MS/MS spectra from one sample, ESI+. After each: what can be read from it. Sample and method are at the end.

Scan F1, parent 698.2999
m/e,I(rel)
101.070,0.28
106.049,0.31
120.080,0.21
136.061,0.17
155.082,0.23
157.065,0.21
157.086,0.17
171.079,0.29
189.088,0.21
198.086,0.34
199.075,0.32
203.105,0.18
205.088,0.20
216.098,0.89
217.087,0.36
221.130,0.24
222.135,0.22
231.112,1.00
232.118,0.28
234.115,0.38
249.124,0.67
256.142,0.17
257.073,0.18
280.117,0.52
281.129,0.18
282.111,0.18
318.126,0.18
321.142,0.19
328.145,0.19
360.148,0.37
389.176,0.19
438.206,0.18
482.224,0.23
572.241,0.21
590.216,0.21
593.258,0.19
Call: Tentative composition C29H44N7O13+. RT = 1.7 min.
Possible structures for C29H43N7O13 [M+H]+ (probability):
CC(O)C(N)C(=O)NC(C(=O)NC(CC(N)=O)C(=O)NC(Cc1ccccc1)C(=O)NC(C(=O)NC(CC(=O)O)C(=O)O)C(C)O)C(C)O: 0.23
other: 0.77
Assigned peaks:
136.061 = C4H10NO4+
155.082 = C7H11N2O2+
157.065 = C11H9O+
157.086 = C8H13O3+
199.075 = C9H7N6+
205.088 = C12H13O3+
217.087 = C13H13O3+
221.130 = C12H17N2O2+
232.118 = C10H18NO5+
234.115 = C13H16NO3+
249.124 = C13H17N2O3+
256.142 = C10H18N5O3+
281.129 = C17H17N2O2+
590.216 = C26H32N5O11+ (C3H12N2O2 lost)
593.258 = C26H37N6O10+ (C3H7NO3 lost)

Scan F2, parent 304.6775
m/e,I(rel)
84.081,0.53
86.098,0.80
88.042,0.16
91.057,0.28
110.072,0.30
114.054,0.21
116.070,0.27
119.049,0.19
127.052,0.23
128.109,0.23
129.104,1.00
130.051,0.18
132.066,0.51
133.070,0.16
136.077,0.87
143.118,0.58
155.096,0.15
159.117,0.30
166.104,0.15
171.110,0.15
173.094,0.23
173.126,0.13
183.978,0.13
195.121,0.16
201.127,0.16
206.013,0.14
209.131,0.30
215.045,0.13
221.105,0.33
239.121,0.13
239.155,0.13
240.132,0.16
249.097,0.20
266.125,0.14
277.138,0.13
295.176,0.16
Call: Fragments with one fitting formula: 86.098 C5H12N+, 84.081 C5H10N+. Often a marker: 86.098 (leucine or isoleucine immonium), 84.081 (lysine or pipecolate immonium); isomers are possible. RT = 1.8 min

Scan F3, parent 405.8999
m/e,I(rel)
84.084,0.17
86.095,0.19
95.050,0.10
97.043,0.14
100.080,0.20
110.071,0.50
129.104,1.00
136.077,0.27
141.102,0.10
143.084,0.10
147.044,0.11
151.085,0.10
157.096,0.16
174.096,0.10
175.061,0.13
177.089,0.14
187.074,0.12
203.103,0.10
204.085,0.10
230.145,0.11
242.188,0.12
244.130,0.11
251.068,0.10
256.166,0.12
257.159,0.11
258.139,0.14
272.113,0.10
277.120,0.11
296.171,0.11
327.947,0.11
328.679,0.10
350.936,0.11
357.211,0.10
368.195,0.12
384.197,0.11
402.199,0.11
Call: Fragments with one fitting formula: 136.077 C8H10NO+, 129.104 C6H13N2O+, 110.071 C5H8N3+, 95.050 C6H7O+. Often a marker: 136.077 (tyrosine immonium), 110.071 (histidine immonium); isomers are possible. RT = 1.8 min

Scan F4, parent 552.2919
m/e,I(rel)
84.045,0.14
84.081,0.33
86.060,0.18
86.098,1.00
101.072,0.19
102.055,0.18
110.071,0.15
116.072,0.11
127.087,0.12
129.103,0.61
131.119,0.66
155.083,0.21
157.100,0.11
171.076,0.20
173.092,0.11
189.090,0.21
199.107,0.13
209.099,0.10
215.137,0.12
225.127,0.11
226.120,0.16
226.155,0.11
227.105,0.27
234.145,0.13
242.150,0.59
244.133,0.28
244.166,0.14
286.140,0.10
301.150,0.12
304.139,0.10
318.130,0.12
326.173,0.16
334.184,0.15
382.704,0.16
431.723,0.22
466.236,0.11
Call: Fragments with one fitting formula: 131.119 C6H15N2O+, 116.072 C5H10NO2+, 110.071 C5H8N3+, 102.055 C4H8NO2+, 101.072 C4H9N2O+, 86.098 C5H12N+, 86.060 C4H8NO+, 84.081 C5H10N+, 84.045 C4H6NO+. Often a marker: 110.071 (histidine immonium), 86.098 (leucine or isoleucine immonium), 84.081 (lysine or pipecolate immonium); isomers are possible. Formula candidates: C27H42N3O9+, score 0.09. RT = 2.3 min

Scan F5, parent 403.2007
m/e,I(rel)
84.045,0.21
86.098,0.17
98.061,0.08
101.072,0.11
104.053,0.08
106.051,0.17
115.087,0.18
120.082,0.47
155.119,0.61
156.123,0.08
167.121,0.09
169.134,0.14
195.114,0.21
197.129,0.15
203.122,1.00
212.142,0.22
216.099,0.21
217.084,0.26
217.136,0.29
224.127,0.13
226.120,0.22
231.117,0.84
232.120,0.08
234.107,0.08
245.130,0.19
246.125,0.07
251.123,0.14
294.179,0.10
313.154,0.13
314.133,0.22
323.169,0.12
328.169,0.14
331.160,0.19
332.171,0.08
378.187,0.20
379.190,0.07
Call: Losses from the precursor: C2H5NO2 to 328.169. Fragments with one fitting formula: 120.082 C8H10N+, 115.087 C5H11N2O+, 106.051 C3H8NO3+, 101.072 C4H9N2O+, 98.061 C5H8NO+, 84.045 C4H6NO+. Often a marker: 120.082 (phenylalanine immonium), 84.045 (glutamate or glutamine fragment); isomers are possible. RT = 2.6 min

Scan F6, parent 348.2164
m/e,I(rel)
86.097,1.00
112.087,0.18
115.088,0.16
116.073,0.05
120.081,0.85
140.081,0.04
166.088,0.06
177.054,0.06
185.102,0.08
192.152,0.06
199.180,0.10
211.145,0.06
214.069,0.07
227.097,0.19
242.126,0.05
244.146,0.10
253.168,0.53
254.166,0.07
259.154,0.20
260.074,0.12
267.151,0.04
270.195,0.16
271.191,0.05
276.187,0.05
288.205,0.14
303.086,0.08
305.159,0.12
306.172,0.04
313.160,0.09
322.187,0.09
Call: Fragments with one fitting formula: 120.081 C8H10N+, 115.088 C5H11N2O+, 112.087 C5H10N3+, 86.097 C5H12N+. Often a marker: 120.081 (phenylalanine immonium), 86.097 (leucine or isoleucine immonium); isomers are possible. RT = 2.9 min

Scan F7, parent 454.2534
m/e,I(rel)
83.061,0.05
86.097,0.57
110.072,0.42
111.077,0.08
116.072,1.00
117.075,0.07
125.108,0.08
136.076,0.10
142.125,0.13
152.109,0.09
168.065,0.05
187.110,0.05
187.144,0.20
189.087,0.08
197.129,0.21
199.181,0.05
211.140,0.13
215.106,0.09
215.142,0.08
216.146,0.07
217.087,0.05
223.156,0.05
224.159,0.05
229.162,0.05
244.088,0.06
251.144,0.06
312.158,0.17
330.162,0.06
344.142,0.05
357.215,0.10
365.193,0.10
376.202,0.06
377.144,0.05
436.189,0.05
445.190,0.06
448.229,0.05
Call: Fragments with one fitting formula: 125.108 C7H13N2+, 116.072 C5H10NO2+, 86.097 C5H12N+, 83.061 C4H7N2+. Often a marker: 86.097 (leucine or isoleucine immonium); isomers are possible. RT = 3.0 min

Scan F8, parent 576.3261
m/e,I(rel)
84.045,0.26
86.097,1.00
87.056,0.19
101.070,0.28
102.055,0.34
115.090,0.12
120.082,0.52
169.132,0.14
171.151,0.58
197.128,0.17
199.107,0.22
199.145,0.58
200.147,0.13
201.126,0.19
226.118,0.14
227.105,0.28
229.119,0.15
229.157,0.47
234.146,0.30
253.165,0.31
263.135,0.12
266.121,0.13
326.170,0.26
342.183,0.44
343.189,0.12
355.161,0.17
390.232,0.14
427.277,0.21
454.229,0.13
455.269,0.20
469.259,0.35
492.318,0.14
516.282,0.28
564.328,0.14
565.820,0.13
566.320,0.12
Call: Fragments with one fitting formula: 171.151 C9H19N2O+, 120.082 C8H10N+, 102.055 C4H8NO2+, 87.056 C3H7N2O+, 86.097 C5H12N+, 84.045 C4H6NO+. Often a marker: 120.082 (phenylalanine immonium), 86.097 (leucine or isoleucine immonium), 84.045 (glutamate or glutamine fragment); isomers are possible. RT = 3.1 min

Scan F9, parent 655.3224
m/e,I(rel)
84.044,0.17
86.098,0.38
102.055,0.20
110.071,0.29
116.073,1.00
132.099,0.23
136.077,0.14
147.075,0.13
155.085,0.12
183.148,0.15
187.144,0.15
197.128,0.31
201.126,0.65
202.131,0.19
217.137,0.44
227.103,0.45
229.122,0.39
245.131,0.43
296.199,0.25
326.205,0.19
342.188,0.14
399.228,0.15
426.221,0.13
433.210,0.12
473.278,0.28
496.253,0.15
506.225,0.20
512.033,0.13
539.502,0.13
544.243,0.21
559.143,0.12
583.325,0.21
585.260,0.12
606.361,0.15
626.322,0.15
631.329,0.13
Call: Fragments with one fitting formula: 136.077 C8H10NO+, 110.071 C5H8N3+, 102.055 C4H8NO2+, 84.044 C4H6NO+. Often a marker: 110.071 (histidine immonium), 84.044 (glutamate or glutamine fragment); isomers are possible. RT = 3.5 min

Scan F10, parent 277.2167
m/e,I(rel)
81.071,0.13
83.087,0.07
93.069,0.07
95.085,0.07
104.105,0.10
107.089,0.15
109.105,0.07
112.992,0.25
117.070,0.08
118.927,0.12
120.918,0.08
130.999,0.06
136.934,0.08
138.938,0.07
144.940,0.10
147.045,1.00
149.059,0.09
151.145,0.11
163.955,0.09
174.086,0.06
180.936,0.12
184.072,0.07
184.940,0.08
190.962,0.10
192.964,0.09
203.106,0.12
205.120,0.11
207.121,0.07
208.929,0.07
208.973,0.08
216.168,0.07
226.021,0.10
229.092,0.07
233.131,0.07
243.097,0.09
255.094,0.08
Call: Tentative composition C18H29O2+. RT = 6.1 min

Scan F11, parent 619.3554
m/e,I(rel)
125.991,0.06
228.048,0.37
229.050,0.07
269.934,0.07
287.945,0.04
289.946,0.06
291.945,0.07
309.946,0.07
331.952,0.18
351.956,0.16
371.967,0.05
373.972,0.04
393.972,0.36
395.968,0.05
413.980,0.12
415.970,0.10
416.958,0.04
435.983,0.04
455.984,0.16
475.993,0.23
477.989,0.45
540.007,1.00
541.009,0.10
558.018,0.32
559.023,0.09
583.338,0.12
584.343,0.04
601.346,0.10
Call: Losses from the precursor: H2O to 601.346, 2 H2O to 583.338. RT = 6.4 min

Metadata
Organism or sample type: Enterococcus faecium
Instrument: maXis
Preparation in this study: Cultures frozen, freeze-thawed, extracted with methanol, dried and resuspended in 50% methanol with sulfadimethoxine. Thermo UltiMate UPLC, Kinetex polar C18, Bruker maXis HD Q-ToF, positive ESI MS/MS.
Time: 72 h anaerobic incubation
Extract: methanol
Medium: fecal culture medium with bile salts
Material: bacterial culture
Strain: Enterococcus faecium 503
Method: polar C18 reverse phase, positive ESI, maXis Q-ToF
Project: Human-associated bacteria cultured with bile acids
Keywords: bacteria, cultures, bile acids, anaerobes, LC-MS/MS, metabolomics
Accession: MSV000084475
